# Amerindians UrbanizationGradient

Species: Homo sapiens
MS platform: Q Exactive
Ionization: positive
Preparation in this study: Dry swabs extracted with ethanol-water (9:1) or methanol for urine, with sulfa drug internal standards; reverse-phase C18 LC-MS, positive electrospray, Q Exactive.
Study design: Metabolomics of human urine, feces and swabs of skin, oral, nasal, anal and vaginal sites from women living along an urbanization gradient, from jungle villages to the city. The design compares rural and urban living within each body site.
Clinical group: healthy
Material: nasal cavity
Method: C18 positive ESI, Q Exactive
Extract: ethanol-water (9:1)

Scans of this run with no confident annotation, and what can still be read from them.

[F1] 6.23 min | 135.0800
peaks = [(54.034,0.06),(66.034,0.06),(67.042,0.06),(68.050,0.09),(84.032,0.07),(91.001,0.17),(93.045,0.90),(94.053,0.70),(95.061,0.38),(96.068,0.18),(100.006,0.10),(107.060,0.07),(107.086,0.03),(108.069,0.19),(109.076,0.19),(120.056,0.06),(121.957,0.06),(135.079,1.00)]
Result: Ion formula C9H11O+; adduct and structure open. Possibly formed in the source. Much of the strong signal is not assigned to this ion.

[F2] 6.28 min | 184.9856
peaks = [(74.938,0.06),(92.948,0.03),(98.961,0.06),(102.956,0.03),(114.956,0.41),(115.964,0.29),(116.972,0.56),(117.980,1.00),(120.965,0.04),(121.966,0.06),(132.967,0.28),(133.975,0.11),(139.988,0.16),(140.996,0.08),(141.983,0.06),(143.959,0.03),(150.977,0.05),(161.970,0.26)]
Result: Likely inorganic or metal-containing ion.

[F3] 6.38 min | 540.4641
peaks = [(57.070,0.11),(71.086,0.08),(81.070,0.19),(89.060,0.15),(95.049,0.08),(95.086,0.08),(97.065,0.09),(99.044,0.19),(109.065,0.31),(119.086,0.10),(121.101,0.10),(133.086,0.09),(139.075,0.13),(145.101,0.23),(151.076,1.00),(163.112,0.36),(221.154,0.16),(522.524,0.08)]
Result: Best ion formula, uncertain: C32H62NO5+. This ion alone may not settle the call.

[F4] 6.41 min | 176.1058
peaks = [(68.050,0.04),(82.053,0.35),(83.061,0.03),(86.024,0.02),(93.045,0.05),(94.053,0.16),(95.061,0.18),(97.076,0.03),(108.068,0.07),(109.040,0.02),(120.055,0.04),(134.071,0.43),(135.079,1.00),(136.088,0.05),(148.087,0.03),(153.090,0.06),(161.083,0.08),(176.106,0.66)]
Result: By mass alone: 134.071 C7H8N3+.

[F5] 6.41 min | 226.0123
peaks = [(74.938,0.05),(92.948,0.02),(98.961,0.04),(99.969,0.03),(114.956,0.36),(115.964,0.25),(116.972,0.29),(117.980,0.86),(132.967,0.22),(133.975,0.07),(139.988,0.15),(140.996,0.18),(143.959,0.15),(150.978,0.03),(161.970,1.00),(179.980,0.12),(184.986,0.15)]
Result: Likely inorganic or metal-containing ion.

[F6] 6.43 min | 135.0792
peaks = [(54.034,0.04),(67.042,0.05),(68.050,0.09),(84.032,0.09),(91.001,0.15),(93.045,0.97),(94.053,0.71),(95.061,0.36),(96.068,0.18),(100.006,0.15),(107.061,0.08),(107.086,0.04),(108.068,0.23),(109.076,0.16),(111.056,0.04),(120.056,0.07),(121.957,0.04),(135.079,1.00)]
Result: Neutral losses: HCN to 108.068. By mass alone: 120.056 C6H6N3+, 107.061 C6H7N2+, 95.061 C5H7N2+, 93.045 C5H5N2+, 68.050 C4H6N+.

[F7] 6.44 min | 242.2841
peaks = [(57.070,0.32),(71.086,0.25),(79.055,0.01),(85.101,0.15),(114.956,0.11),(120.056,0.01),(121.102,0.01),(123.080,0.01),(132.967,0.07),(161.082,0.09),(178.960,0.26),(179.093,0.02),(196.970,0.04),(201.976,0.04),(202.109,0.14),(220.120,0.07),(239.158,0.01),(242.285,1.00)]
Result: Fragments: 85.101 C6H13+, 71.086 C5H11+, 57.070 C4H9+. Ion formula C16H36N+; adduct and structure open.

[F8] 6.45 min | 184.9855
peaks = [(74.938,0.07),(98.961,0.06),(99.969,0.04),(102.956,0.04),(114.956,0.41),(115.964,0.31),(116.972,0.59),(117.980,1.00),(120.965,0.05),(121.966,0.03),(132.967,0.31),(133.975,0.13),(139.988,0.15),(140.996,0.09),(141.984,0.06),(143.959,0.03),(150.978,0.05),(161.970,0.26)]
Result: Likely inorganic or metal-containing ion.

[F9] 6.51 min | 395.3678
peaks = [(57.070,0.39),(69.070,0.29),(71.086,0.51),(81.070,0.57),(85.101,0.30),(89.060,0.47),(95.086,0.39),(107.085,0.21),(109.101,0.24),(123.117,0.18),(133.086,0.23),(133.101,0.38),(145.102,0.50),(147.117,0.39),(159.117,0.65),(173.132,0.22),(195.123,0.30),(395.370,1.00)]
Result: By mass alone: 159.117 C12H15+, 147.117 C11H15+, 145.102 C11H13+, 95.086 C7H11+, 89.060 C4H9O2+, 81.070 C6H9+, 71.086 C5H11+, 57.070 C4H9+. Often a marker: 89.060 (polyethylene glycol unit); isomers are possible.

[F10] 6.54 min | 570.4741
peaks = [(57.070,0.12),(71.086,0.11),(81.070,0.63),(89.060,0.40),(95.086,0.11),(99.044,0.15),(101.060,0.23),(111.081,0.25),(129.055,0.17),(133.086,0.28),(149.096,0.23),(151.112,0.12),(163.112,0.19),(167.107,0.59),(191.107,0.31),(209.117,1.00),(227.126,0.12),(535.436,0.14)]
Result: Neutral losses: H2O + NH3 to 535.436. Best ion formula, uncertain: C33H64NO6+. This ion alone may not settle the call.

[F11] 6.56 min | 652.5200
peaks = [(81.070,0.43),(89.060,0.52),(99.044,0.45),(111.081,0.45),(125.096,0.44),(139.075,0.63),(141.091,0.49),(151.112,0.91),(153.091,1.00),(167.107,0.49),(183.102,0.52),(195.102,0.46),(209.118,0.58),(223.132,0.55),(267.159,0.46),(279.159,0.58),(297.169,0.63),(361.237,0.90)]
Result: By mass alone: 141.091 C8H13O2+, 111.081 C7H11O+, 99.044 C5H7O2+, 89.060 C4H9O2+, 81.070 C6H9+. Often a marker: 89.060 (polyethylene glycol unit); isomers are possible.

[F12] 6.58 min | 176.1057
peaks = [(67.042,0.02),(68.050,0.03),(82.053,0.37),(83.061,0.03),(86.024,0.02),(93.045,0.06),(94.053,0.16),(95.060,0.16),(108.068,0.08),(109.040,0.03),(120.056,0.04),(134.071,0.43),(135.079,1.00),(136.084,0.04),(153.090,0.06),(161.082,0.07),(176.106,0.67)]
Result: Best ion formula, uncertain: C9H15NNaO+. This ion alone may not settle the call.

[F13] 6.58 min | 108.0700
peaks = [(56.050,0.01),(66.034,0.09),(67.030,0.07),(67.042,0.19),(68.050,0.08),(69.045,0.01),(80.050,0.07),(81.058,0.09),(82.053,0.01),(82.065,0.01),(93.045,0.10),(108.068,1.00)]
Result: By mass alone: 93.045 C5H5N2+, 80.050 C5H6N+, 68.050 C4H6N+, 67.030 C3H3N2+, 66.034 C4H4N+.

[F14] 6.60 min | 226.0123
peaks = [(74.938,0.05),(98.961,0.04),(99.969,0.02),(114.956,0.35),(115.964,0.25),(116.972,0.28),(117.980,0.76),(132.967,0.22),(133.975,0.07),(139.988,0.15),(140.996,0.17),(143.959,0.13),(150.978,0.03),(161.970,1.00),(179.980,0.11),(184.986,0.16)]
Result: Likely inorganic or metal-containing ion.

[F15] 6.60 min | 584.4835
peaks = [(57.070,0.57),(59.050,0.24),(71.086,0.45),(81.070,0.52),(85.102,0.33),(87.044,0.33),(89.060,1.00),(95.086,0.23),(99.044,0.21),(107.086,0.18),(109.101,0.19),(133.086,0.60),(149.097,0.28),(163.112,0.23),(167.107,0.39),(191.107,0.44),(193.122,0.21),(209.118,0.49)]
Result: By mass alone: 149.097 C10H13O+, 133.086 C6H13O3+, 89.060 C4H9O2+, 87.044 C4H7O2+, 85.102 C6H13+, 81.070 C6H9+, 71.086 C5H11+, 57.070 C4H9+. Often a marker: 133.086 (polyethylene glycol unit), 89.060 (polyethylene glycol unit); isomers are possible.
